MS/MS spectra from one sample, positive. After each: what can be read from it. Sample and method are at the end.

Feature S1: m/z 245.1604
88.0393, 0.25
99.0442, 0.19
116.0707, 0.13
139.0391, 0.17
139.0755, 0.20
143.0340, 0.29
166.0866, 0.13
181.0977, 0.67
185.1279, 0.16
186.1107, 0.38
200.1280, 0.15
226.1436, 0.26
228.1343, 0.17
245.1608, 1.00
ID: Likely formula C10H20N4O3 ([M+H]+, ion C10H21N4O3+). Class: Carboxylic acids and derivatives. A better scan would help confirm this. It comes off at 34 s.
Candidates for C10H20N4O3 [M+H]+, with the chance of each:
  CCOC(=O)C(CCCN=C(N)N)NC(C)=O 12%
  not listed 88%
Annotated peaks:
  88.0393 C3H6NO2+
  99.0442 C5H7O2+
  116.0707 C5H10NO2+
  139.0755 C8H11O2+
  166.0866 C9H12NO2+
  181.0977 C9H13N2O2+
  185.1279 C9H17N2O2+
  226.1436 C10H18N4O2+•
  228.1343 C10H18N3O3+
  245.1608 precursor

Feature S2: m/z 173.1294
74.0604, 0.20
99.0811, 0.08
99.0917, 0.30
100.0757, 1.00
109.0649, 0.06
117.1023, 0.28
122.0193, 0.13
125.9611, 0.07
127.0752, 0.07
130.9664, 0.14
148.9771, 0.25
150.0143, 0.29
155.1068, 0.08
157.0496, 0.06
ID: Likely formula C8H16N2O2 ([M+H]+, ion C8H17N2O2+). Class: Carboxylic acids and derivatives. It comes off at 39 s.
Annotated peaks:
  74.0604 C3H8NO+
  99.0811 C6H11O+
  99.0917 C5H11N2+
  100.0757 C5H10NO+
  109.0649 C7H9O+
  117.1023 C5H13N2O+
  127.0752 C7H11O2+

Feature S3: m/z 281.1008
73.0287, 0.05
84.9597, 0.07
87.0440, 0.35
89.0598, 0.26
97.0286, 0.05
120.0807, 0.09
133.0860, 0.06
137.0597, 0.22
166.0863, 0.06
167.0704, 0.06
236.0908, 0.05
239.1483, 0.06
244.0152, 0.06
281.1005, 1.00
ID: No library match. Formula candidates: C14H17O6+ 0.18. Low-mass fragments fit 120.0807 C8H10N+, 89.0598 C4H9O2+, 87.0440 C4H7O2+, 73.0287 C3H5O2+. Possible markers: 120.0807 (phenylalanine immonium), 89.0598 (polyethylene glycol unit). It comes off at 61 s.

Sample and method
Organism or sample type: Homo sapiens
Mass spectrometer: Q Exactive
This injection: method: C18 reverse phase, positive ESI, Q Exactive; extract: ethanol-water (9:1); material: oral cavity swab; time: day 7
